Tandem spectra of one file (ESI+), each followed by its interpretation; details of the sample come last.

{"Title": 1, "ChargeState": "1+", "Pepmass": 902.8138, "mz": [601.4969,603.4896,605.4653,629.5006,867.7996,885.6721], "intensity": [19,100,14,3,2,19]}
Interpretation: Composition C57H108NO6+; not identified further. tR 1689 s.

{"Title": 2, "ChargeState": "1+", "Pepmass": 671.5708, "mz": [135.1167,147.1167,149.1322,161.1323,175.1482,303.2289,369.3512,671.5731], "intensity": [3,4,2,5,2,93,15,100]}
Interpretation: A weak lead: CE 18:2, C45H76O2, [M+Na]+. tR 1698 s.
Assigned peaks: m/z 147.1167 C11H15+; m/z 161.1323 C12H17+; m/z 303.2289 C18H32NaO2+; m/z 369.3512 C27H45+; m/z 671.5731 C45H76NaO2+ precursor

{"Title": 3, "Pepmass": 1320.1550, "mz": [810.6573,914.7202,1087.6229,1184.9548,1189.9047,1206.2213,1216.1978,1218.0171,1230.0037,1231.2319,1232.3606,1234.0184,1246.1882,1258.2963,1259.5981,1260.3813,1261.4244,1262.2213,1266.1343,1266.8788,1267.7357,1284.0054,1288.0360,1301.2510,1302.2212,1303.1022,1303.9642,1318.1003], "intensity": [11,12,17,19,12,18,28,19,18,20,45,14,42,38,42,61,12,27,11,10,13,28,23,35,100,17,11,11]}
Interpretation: Composition C90H152NaO4+; not identified further. This ion alone may not settle the call. tR 1701 s.

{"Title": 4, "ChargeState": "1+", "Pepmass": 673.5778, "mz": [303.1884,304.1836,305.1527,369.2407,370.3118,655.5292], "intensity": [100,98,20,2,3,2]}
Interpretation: Composition C45H76NaO2+; not identified further. The selected precursor is its M+2 isotope peak. tR 1703 s.

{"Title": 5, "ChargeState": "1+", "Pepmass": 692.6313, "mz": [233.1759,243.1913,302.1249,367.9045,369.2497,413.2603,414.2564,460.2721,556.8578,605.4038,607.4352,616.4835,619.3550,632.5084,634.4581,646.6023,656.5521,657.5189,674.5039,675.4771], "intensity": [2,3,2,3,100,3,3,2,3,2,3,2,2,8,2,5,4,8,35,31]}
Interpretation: Best ion formula, uncertain: C47H82NO2+. A better scan would help confirm this. Some main peaks are unassigned, so the spectrum may be mixed. tR 1708 s.

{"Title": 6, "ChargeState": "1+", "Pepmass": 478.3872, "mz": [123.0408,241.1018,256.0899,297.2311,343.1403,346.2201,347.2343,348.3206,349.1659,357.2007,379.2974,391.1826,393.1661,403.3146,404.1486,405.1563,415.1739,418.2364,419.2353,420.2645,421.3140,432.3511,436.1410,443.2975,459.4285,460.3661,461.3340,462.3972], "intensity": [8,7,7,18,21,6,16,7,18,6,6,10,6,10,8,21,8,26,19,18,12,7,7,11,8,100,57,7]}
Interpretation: Best ion formula, uncertain: C29H52NO4+. A better scan would help confirm this. Some main peaks are unassigned, so the spectrum may be mixed. tR 1709 s.

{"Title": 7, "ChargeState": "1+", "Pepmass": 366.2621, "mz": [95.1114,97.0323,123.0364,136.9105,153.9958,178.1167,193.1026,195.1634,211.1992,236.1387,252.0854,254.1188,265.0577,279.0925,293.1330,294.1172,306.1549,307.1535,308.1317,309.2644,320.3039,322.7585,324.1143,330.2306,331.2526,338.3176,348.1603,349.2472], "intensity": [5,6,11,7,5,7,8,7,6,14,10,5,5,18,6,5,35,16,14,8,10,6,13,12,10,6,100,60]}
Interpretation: Best ion formula, uncertain: C21H36NO4+. A better scan would help confirm this. Some main peaks are unassigned, so the spectrum may be mixed. tR 1714 s.

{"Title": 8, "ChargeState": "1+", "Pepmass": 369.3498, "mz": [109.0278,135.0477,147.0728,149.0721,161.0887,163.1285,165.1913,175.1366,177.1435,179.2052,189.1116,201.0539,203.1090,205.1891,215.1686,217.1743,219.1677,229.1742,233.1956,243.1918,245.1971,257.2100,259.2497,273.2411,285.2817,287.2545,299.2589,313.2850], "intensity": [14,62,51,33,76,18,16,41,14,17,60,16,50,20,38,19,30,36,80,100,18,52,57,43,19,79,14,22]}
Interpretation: Composition C27H45+; not identified further. A better scan would help confirm this. Some main peaks are unassigned, so the spectrum may be mixed. tR 1716 s.

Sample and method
Species: Homo sapiens
MS platform: LTQ Velos ETD
Sample: material: cerebrospinal fluid; clinical group: undiagnosed disease patient or family member; method: lipidomics LC-MS/MS positive mode
Title: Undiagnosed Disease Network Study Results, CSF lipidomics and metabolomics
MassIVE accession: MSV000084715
